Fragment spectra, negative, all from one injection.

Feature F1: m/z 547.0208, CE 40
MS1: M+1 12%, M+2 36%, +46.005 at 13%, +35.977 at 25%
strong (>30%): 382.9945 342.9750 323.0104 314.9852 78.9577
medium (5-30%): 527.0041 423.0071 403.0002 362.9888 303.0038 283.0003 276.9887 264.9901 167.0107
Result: Formula candidates: C11H21N2O19P2- (91% of fragment height). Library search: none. It comes off at 6.5 min.

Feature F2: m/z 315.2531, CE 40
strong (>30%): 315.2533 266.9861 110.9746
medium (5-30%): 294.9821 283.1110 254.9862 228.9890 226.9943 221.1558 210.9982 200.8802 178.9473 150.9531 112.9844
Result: Best ion formula, uncertain: C18H35O4-. Much of the strong signal is not assigned to this ion. The spectrum may be mixed. It comes off at 7.3 min.

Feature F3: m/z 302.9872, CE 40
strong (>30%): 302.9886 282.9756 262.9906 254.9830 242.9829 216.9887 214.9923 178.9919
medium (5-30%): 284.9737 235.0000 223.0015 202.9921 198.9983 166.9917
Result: Reads as metal adduct ion. The spectrum may be mixed. It comes off at 6.1 min.

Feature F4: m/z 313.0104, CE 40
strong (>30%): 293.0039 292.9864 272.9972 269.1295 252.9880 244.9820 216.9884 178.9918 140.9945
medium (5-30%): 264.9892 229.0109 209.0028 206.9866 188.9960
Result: Losses from the precursor: HF to 293.0039, C2H4O2 to 252.9880. No formula scored well. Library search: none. The spectrum may be mixed. It comes off at 6.1 min.

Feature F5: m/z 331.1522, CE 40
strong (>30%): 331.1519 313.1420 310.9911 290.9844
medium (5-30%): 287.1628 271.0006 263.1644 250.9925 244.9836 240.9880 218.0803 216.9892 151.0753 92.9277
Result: Ion formula C17H24NaO5-; adduct and structure open. This ion alone may not settle the call. The spectrum may be mixed. It comes off at 6.7 min.

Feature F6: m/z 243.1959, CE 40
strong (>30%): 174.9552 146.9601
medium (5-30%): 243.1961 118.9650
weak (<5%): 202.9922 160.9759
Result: Reads as inorganic or metal-containing ion. The spectrum may be mixed. It comes off at 7.2 min.

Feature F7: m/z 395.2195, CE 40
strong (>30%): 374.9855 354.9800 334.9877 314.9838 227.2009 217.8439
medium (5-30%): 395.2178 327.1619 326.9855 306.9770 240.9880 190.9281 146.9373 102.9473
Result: C18H36O7P-; most likely C18H37O7P as [M-H]-. No structure assigned. Much of the strong signal is not assigned to this ion. The spectrum may be mixed. It comes off at 6.7 min.

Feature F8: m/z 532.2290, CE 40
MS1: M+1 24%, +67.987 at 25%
strong (>30%): 464.2349 267.1965 [C16H27O3-]
medium (5-30%): 296.2671 295.2645 [C19H35O2-] 78.9577 [O3P-]
weak (<5%): 268.2002 267.2293 223.2059 214.0478 196.0376 140.0104 127.1114
Result: Likely the lipid PE 16:1 (C21H40NO8P, [M-H+HCOONa]-). This ion alone may not settle the call. It comes off at 6.7 min.

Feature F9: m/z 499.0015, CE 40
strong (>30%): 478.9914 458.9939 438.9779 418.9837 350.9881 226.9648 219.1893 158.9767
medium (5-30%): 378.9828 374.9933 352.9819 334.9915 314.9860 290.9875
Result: Losses from the precursor: HF to 478.9914, C2H4O2 to 438.9779. No formula scored well. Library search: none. The spectrum may be mixed. It comes off at 7.1 min.

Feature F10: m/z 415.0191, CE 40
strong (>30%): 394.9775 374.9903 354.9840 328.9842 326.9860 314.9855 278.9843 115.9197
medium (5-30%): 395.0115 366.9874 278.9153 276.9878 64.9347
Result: Reads as inorganic or metal-containing ion. The spectrum may be mixed. It comes off at 7.2 min.

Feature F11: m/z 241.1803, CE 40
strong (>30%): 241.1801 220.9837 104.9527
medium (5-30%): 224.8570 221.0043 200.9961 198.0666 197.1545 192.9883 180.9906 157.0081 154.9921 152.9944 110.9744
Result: Best ion formula, uncertain: C14H25O3-. The call may need more than this one scan. The spectrum may be mixed. It comes off at 7.1 min.

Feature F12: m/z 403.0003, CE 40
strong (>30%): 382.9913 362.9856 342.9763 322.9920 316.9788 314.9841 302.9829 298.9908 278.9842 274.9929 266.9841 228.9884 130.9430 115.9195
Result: Losses from the precursor: HF to 382.9913, C2H4O2 to 342.9763. No formula scored well. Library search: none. The spectrum may be mixed. It comes off at 6.5 min.

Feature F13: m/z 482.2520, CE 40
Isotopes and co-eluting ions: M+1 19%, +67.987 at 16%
strong (>30%): 267.1962 [C16H27O3-] 78.9578 [O3P-]
medium (5-30%): 482.2569 442.9872 422.9892 402.9812 382.9930 217.1321 214.0486 197.1178 [C11H17O3-] 196.0368 [C5H11NO5P-] 183.1020 [C10H15O3-] 179.0109 [C5H8O5P-] 140.0108 [C2H7NO4P-]
Result: Best ion formula, uncertain: C21H41NO9P-. Class: Glycerophospholipids. It comes off at 6.9 min.

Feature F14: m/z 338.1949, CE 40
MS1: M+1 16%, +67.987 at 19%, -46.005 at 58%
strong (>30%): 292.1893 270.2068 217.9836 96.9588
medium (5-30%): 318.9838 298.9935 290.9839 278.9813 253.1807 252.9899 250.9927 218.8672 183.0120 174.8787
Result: Best ion formula, uncertain: C16H29NNaO5-. This ion alone may not settle the call. Much of the strong signal is not assigned to this ion. It comes off at 6.9 min.

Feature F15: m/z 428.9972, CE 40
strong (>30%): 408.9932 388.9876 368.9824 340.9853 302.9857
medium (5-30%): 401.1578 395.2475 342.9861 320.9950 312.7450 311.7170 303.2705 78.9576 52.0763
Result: Reads as inorganic or metal-containing ion. This scan alone may not settle the call. The spectrum may be mixed. It comes off at 7.2 min.

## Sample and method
Organism: Edwardsiella tarda
MS platform: Agilent 6470A
Sample: treatment: control (no arginine); time: 5 h; strain: ATCC 15947; medium: M9 minimal medium; material: Bacterial cells; chromatography: Normal phase; Agilent ZORBAX Eclipse Plus C18 (100 x 2.1 mm, 3.5 µm)
Study: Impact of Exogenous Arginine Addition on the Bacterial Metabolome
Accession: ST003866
